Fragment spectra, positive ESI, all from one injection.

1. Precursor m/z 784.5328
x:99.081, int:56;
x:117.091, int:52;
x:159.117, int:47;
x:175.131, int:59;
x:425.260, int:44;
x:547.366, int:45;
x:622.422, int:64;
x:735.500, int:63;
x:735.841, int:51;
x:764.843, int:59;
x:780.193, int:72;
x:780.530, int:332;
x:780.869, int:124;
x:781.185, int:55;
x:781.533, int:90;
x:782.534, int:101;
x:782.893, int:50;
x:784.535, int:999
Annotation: Fragments with one fitting formula: 159.117 C12H15+, 117.091 C6H13O2+, 99.081 C6H11O+. Formula: undetermined. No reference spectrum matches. It comes off at 589 s.

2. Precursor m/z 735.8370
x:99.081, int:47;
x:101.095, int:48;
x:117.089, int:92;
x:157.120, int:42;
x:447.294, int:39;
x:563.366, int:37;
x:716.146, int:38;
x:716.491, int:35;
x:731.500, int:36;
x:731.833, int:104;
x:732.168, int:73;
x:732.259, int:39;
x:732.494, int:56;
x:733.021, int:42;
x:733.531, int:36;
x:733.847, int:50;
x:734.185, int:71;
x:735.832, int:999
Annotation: Fragments with one fitting formula: 99.081 C6H11O+. Formula: undetermined. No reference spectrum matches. It comes off at 583 s.

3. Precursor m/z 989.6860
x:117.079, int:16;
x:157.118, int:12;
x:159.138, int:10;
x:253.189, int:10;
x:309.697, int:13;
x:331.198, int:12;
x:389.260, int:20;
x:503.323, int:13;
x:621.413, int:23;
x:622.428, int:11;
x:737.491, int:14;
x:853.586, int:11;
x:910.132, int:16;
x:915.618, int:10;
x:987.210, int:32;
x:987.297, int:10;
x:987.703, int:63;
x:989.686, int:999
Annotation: Fragments with one fitting formula: 159.138 C9H19O2+. Formula: undetermined. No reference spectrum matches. It comes off at 573 s.

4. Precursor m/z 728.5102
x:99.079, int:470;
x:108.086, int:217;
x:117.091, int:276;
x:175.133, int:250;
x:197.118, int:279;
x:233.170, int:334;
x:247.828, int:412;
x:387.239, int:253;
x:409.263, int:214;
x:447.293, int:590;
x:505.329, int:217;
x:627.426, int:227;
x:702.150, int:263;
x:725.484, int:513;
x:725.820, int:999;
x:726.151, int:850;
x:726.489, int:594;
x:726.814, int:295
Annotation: Fragments with one fitting formula: 117.091 C6H13O2+. Formula: undetermined. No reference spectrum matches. It comes off at 585 s.

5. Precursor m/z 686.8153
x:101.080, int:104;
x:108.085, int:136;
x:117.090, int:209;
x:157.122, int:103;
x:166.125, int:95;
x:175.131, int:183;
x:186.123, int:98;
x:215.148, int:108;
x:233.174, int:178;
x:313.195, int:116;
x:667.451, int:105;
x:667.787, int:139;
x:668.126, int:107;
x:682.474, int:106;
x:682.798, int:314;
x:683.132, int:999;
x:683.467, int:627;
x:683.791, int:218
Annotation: Fragments with one fitting formula: 157.122 C9H17O2+. Formula: undetermined. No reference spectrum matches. It comes off at 577 s.

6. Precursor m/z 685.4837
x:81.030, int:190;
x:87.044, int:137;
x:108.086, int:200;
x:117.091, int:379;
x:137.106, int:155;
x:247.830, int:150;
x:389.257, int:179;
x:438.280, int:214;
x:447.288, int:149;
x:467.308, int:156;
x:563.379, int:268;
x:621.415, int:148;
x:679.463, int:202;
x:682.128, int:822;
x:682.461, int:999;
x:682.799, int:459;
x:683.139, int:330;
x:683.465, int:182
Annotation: Fragments with one fitting formula: 137.106 C8H13N2+, 117.091 C6H13O2+, 87.044 C4H7O2+. Formula: undetermined. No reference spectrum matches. It comes off at 583 s.

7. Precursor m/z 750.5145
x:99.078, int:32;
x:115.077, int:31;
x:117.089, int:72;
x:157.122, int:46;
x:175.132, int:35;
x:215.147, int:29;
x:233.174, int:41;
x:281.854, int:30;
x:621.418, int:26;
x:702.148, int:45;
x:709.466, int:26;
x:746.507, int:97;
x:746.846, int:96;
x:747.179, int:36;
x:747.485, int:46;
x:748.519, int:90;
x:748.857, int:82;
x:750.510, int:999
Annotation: Fragments with one fitting formula: 157.122 C9H17O2+. Formula: undetermined. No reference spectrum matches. It comes off at 580 s.

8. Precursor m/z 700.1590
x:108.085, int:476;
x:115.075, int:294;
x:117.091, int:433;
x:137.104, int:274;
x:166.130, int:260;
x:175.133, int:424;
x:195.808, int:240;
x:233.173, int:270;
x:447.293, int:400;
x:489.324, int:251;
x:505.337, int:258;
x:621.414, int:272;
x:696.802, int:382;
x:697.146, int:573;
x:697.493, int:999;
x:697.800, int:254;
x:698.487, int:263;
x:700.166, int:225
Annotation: Fragments with one fitting formula: 117.091 C6H13O2+, 115.075 C6H11O2+. Formula: undetermined. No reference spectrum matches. It comes off at 580 s.

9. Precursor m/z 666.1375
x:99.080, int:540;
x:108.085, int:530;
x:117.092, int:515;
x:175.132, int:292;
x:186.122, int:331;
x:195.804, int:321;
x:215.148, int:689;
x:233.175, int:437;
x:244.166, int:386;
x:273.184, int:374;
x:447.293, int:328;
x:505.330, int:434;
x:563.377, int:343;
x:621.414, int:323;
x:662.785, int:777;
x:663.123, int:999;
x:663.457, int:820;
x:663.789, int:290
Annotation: Formula: undetermined. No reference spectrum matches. It comes off at 571 s.

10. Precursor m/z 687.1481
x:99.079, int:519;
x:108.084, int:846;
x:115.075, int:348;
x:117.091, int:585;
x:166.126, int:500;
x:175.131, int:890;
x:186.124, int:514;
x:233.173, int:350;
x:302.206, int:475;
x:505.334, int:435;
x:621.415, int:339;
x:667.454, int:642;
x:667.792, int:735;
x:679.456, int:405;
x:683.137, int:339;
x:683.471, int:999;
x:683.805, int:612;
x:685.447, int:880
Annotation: Fragments with one fitting formula: 117.091 C6H13O2+. Formula: undetermined. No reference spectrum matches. It comes off at 577 s.

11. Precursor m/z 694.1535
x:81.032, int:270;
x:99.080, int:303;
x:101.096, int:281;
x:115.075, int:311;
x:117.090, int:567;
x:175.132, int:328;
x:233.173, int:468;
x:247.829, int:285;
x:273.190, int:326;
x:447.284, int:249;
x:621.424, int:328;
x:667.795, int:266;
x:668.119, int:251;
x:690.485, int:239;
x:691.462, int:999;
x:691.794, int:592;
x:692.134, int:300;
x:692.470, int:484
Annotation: Fragments with one fitting formula: 101.096 C6H13O+. Formula: undetermined. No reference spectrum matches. It comes off at 575 s.

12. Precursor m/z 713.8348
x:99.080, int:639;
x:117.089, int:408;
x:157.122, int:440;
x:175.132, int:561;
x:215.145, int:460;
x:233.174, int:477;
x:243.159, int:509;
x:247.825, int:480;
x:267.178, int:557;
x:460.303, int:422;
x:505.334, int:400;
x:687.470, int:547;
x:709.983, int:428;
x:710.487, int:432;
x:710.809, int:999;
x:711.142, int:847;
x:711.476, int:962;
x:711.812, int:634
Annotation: Fragments with one fitting formula: 157.122 C9H17O2+. Formula: undetermined. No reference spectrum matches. It comes off at 590 s.

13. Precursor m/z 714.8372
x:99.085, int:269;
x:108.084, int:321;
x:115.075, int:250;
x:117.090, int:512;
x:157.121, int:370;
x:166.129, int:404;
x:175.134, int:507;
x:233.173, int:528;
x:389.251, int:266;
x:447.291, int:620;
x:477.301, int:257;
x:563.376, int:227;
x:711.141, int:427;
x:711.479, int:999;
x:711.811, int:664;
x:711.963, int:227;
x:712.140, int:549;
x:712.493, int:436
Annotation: Fragments with one fitting formula: 115.075 C6H11O2+. Formula: undetermined. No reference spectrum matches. It comes off at 576 s.

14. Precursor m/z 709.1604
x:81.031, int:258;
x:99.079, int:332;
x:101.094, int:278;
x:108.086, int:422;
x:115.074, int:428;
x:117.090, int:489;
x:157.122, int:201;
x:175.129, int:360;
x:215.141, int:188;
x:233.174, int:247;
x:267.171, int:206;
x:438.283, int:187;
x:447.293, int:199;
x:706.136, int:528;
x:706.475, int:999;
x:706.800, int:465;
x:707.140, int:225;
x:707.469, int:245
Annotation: Fragments with one fitting formula: 157.122 C9H17O2+. Formula: undetermined. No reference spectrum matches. It comes off at 572 s.

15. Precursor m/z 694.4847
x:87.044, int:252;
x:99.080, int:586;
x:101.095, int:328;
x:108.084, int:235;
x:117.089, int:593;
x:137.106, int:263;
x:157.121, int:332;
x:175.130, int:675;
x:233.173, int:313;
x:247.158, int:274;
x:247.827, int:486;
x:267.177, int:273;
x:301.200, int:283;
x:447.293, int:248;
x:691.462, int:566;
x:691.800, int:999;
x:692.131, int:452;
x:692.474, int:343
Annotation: Fragments with one fitting formula: 99.080 C6H11O+, 87.044 C4H7O2+. Formula: undetermined. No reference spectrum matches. It comes off at 576 s.
